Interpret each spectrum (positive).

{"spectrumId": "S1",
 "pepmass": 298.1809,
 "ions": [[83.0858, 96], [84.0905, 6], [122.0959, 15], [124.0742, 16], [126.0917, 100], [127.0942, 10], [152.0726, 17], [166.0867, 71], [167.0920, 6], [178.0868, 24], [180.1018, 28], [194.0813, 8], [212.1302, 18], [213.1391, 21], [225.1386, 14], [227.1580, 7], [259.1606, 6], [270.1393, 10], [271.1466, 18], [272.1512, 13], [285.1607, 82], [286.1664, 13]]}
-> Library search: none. No confident formula. Small ions: 126.0917 C7H12NO+, 122.0959 C8H12N+, 83.0858 C6H11+. Observed at 4.2 min.

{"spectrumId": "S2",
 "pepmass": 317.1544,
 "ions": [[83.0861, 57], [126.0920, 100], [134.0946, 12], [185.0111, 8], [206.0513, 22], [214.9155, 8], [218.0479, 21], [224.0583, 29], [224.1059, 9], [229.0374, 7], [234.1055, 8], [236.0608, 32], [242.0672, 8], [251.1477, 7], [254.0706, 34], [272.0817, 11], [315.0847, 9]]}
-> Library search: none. No confident formula. Small ions: 126.0920 C7H12NO+, 83.0861 C6H11+. Observed at 4.2 min.

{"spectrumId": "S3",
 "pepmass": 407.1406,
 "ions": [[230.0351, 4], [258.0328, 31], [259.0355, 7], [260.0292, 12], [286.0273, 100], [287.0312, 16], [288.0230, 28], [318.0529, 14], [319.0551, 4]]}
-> Best structure, with high confidence: Amlodipine metabolite M9, CCOC(=O)c1c(COCCN)nc(C)c(C(=O)OC)c1-c1ccccc1Cl (C20H23ClN2O5, [M+H]+). Some main peaks are unassigned, so the spectrum may be mixed. Observed at 4.2 min.

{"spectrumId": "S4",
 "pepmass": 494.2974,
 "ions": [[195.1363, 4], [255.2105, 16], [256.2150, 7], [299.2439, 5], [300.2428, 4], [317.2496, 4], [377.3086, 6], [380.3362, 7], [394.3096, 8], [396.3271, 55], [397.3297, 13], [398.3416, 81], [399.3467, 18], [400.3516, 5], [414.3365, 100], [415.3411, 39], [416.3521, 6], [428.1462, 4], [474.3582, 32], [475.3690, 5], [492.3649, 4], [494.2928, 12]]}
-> Ion formula probably C27H44NO5S+. This scan alone may not settle the call. Observed at 4.2 min.
Assigned peaks: 255.2105 = C19H27+; 317.2496 = C21H33O2+; 394.3096 = C27H40NO+ (loss of H4O4S); 396.3271 = C27H42NO+ (loss of H2O4S); 398.3416 = C27H44NO+ (loss of O4S); 414.3365 = C27H44NO2+ (loss of SO3); 494.2928 = C27H44NO5S+ (precursor)

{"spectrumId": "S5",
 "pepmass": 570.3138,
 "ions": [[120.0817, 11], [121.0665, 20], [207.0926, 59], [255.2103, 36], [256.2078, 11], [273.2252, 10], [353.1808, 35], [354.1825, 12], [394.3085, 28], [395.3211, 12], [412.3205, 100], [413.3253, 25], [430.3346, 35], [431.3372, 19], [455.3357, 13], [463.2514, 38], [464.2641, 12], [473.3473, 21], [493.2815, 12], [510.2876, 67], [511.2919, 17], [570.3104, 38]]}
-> Ion C29H48NO8S+, likely [M+H]+ of C29H47NO8S; structure open. Class: Steroids and steroid derivatives. Observed at 4.3 min.
Assigned peaks: 120.0817 = C8H10N+; 255.2103 = C19H27+; 273.2252 = C16H33OS+; 394.3085 = C24H42O4+•; 412.3205 = C27H42NO2+; 455.3357 = C26H47O6+; 463.2514 = C26H39O5S+; 464.2641 = C25H38NO7+; 493.2815 = C27H41O8+ (loss of C2H7NS); 510.2876 = C27H44NO6S+ (loss of C2H4O2); 570.3104 = C29H48NO8S+ (precursor)

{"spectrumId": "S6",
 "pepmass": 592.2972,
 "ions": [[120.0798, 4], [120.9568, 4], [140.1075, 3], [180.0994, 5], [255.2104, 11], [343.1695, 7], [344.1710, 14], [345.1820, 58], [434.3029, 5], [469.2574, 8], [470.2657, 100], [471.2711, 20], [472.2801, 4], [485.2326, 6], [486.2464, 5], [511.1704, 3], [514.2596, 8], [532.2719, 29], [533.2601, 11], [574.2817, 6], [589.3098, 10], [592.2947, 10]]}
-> Ion C29H47NNaO8S+, likely [M+Na]+ of C29H47NO8S; structure open. Class: Steroids and steroid derivatives. Another ion of the same compound would help confirm this. Observed at 4.3 min.
Assigned peaks: 180.0994 = C8H15NNaO2+; 255.2104 = C19H27+; 343.1695 = C19H28NaO2S+; 344.1710 = C16H26NO7+; 434.3029 = C27H41NNaO2+; 485.2326 = C26H38NaO5S+; 486.2464 = C25H37NNaO7+; 514.2596 = C27H41NNaO5S+ (loss of C2H6O3); 532.2719 = C27H43NNaO6S+ (loss of C2H4O2); 533.2601 = C29H41O7S+ (loss of H6NNaO); 574.2817 = C29H45NNaO7S+ (loss of H2O); 592.2947 = C29H47NNaO8S+ (precursor)

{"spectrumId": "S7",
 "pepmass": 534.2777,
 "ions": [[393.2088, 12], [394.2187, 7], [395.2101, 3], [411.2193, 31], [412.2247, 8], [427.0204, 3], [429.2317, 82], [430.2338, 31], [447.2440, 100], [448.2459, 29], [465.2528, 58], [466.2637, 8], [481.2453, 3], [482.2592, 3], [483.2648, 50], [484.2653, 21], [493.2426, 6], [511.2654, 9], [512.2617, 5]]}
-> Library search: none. Candidate ion formulas, none certain: C25H44NO9S+ 0.30. Observed at 4.3 min.

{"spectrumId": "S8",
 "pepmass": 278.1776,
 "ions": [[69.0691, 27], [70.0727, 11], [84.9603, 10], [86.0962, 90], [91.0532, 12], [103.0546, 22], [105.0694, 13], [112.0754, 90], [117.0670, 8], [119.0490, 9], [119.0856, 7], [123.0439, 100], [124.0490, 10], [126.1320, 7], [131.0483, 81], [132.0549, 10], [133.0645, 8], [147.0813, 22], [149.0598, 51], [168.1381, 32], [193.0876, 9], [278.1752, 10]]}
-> Likely O=C(CCCCc1ccc(O)c(O)c1)N1CCCCC1 (C16H23NO3, [M+H]+). Class: Piperidines. Observed at 4.4 min.
Structure candidates for C16H23NO3 [M+H]+, most likely first: O=C(CCCCc1ccc(O)c(O)c1)N1CCCCC1 0.74; other 0.26
Assigned peaks: 69.0691 = C5H9+; 86.0962 = C5H12N+ from *N1CCCCC1; 103.0546 = C8H7+; 105.0694 = C8H9+; 112.0754 = C6H10NO+ from *C(=O)N1CCCCC1; 119.0490 = C8H7O+; 119.0856 = C9H11+; 123.0439 = C7H7O2+ from *Cc1ccc(O)c(O)c1; 133.0645 = C9H9O+; 147.0813 = C10H11O+; 149.0598 = C9H9O2+; 168.1381 = C10H18NO+ from *CCCCC(=O)N1CCCCC1; 278.1752 = C16H24NO3+ (precursor)

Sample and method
Organism or sample type: Homo sapiens
Instrument: maXis
Preparation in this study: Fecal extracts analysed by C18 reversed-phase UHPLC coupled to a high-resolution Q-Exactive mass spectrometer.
Clinical group: Crohn's disease
Material: feces
Study: IBD Severity Part 2 Human Samples
Keywords: Human, IBD, Fecal, Serum
MassIVE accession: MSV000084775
